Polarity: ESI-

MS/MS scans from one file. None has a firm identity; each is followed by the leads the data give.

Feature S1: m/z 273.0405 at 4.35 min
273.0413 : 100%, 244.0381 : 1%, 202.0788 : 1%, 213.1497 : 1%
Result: Tentative composition C14H9O6-.

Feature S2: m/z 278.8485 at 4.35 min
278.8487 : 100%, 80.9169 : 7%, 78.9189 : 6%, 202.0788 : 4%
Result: Likely inorganic or metal-containing ion.

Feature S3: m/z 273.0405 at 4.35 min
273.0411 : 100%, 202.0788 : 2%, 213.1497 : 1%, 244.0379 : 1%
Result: Tentative composition C14H9O6-.

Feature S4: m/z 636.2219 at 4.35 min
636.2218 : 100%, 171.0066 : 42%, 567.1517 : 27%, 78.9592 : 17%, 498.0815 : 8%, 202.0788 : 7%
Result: Candidate ion formulas, none certain: C30H39NO12P-, score 0.37.

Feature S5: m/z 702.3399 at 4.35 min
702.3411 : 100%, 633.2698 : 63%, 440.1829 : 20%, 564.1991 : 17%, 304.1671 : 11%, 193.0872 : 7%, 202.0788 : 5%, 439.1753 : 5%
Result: Candidate ion formulas, none certain: C40H52N3O4S2-, score 0.60; C37H53NO10P-, score 0.12. The first would be C40H53N3O4S2 as [M-H]-. Assuming C40H52N3O4S2-: assigned ions: 564.1991 C30H34N3O4S2-, 440.1829 C24H30N3OS2-, 304.1671 C16H22N3O3-, 193.0872 C11H13O3-.

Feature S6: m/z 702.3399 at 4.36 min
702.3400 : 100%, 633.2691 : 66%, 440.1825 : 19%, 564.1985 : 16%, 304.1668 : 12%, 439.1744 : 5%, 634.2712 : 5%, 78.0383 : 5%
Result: Candidate ion formulas, none certain: C40H52N3O4S2-, score 0.55. The first would be C40H53N3O4S2 as [M-H]-. Assuming C40H52N3O4S2-: fragment formulas: 564.1985 C30H34N3O4S2-, 440.1825 C24H30N3OS2-, 304.1668 C16H22N3O3-, 78.0383 C2H8NS-.

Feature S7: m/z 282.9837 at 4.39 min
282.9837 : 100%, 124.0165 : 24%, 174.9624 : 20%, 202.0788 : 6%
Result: Ion C12H8ClO4S-, likely [M-H]- of C12H9ClO4S; structure open.
Chance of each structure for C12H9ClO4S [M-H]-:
  4-(4-chlorophenyl)sulfonylbenzene-1,2-diol, O=S(=O)(c1ccc(Cl)cc1)c1ccc(O)c(O)c1: 0.39
  3-(4-chlorophenyl)sulfonylbenzene-1,2-diol, O=S(=O)(c1ccc(Cl)cc1)c1cccc(O)c1O: 0.17
  2-(4-chlorophenyl)sulfonylbenzene-1,4-diol, O=S(=O)(c1ccc(Cl)cc1)c1cc(O)ccc1O: 0.03
  something else: 0.41
Peaks:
  124.0165 C6H4O3-•
  174.9624 C6H4ClO2S-
  282.9837 precursor

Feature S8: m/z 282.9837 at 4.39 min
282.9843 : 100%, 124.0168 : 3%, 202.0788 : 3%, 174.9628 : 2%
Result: Ion C12H8ClO4S-, likely [M-H]- of C12H9ClO4S; structure open.
Chance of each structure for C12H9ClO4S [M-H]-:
  4-(4-chlorophenyl)sulfonylbenzene-1,2-diol, O=S(=O)(c1ccc(Cl)cc1)c1ccc(O)c(O)c1: 0.39
  3-(4-chlorophenyl)sulfonylbenzene-1,2-diol, O=S(=O)(c1ccc(Cl)cc1)c1cccc(O)c1O: 0.17
  2-(4-chlorophenyl)sulfonylbenzene-1,4-diol, O=S(=O)(c1ccc(Cl)cc1)c1cc(O)ccc1O: 0.03
  something else: 0.41
Peaks:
  124.0168 C6H4O3-•
  174.9628 C6H4ClO2S-
  282.9843 precursor

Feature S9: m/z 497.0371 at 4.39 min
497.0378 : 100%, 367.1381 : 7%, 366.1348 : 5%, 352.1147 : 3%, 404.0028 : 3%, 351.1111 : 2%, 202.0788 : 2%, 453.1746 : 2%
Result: Ion formula C24H17O8S2-; adduct and structure open. This scan alone may not settle the call.

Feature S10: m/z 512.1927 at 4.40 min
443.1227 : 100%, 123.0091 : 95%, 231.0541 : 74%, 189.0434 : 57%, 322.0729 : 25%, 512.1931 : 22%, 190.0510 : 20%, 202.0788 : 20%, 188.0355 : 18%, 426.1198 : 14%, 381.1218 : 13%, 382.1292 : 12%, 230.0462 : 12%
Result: Tentative composition C27H30NO9-. This scan alone may not settle the call.
Peaks:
  188.0355 C10H6NO3-
  189.0434 C10H7NO3-•
  190.0510 C10H8NO3-
  230.0462 C12H8NO4-
  231.0541 C12H9NO4-•
  322.0729 C18H12NO5-
  381.1218 C21H19NO6-•
  382.1292 C21H20NO6-
  426.1198 C22H20NO8- loss of C5H10O
  443.1227 C22H21NO9-•
  512.1931 precursor

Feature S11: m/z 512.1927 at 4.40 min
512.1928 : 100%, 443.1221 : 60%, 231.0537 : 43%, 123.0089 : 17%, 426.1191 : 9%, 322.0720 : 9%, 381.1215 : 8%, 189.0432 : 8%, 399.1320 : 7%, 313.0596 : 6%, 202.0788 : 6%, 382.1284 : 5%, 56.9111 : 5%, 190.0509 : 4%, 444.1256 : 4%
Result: Tentative composition C27H30NO9-. This scan alone may not settle the call.
Peaks:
  189.0432 C10H7NO3-•
  190.0509 C10H8NO3-
  231.0537 C12H9NO4-•
  322.0720 C18H12NO5-
  381.1215 C21H19NO6-•
  399.1320 C21H21NO7-•
  426.1191 C22H20NO8- loss of C5H10O
  443.1221 C22H21NO9-•
  512.1928 precursor

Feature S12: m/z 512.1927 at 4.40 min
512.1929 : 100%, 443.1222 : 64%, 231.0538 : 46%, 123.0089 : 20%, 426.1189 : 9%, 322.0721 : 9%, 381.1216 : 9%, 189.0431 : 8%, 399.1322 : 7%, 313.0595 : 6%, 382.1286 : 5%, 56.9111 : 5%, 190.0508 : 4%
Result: Tentative composition C27H30NO9-. This scan alone may not settle the call.
Peaks:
  189.0431 C10H7NO3-•
  190.0508 C10H8NO3-
  231.0538 C12H9NO4-•
  322.0721 C18H12NO5-
  381.1216 C21H19NO6-•
  382.1286 C21H20NO6-
  399.1322 C21H21NO7-•
  426.1189 C22H20NO8- loss of C5H10O
  443.1222 C22H21NO9-•
  512.1929 precursor

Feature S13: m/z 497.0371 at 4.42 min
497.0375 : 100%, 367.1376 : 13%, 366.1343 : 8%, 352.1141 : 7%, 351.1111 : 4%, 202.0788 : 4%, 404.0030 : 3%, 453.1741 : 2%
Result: Ion formula C24H17O8S2-; adduct and structure open. This scan alone may not settle the call.

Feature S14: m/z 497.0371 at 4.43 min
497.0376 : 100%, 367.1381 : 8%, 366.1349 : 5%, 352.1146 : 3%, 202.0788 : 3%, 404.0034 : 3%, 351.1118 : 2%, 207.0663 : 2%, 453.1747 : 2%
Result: Ion formula C24H17O8S2-; adduct and structure open. This scan alone may not settle the call.

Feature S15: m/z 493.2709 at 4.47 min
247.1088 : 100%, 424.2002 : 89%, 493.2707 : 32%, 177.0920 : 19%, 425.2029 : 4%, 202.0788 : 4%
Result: Tentative composition C29H37N2O5-.
Peaks:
  177.0920 C11H13O2-
  247.1088 C13H15N2O3-
  424.2002 C24H28N2O5-•
  493.2707 precursor

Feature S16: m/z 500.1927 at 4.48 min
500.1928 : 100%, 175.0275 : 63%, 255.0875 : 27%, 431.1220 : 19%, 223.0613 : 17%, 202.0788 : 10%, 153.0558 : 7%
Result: Tentative composition C26H30NO9-.
Peaks:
  153.0558 C8H9O3-
  175.0275 C9H5NO3-•
  223.0613 C11H11O5-
  255.0875 C12H15O6-
  431.1220 C21H21NO9-•
  500.1928 precursor

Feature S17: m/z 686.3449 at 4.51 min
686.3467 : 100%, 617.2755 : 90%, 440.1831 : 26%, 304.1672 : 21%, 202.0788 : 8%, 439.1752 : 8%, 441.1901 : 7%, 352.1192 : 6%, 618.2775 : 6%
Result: Candidate ion formulas, none certain: C39H48N3O8-, score 0.34.

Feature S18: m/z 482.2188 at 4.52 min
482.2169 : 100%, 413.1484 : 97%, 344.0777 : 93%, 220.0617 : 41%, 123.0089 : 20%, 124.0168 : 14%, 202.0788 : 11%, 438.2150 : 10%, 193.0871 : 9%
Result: Tentative composition C27H32NO7-.
Peaks:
  124.0168 C6H4O3-•
  193.0871 C11H13O3-
  220.0617 C11H10NO4-
  344.0777 C17H14NO7-
  413.1484 C22H23NO7-•
  482.2169 precursor

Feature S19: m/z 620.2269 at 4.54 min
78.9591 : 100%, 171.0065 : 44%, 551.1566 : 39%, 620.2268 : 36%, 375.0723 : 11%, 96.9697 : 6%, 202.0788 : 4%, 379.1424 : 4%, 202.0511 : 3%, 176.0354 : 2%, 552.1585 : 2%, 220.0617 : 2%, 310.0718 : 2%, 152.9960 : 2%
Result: Candidate ion formulas, none certain: C30H39NO11P-, score 0.50.
